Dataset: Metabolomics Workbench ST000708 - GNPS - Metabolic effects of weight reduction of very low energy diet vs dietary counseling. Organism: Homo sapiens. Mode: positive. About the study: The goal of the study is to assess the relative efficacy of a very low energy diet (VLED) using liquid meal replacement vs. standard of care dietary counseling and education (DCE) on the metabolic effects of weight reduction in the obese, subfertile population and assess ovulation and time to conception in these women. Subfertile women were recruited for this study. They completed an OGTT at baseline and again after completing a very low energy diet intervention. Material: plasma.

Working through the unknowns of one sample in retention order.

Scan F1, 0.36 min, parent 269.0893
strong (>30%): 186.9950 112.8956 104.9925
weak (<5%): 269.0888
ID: Best ion formula, uncertain: C10H13N4O5+.

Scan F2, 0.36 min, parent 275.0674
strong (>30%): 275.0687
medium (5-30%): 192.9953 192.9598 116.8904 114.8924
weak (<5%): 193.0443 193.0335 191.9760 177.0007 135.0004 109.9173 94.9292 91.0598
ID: Best ion formula, uncertain: C13H16KO4+. Another ion of the same compound would help confirm this.

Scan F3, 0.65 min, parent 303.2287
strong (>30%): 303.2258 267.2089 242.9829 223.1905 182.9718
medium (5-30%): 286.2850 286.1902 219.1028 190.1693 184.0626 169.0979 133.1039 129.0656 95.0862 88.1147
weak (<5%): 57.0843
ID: Losses from the precursor: 2 H2O to 267.2089. Small ions: 129.0656 C5H9N2O2+, 95.0862 C7H11+.
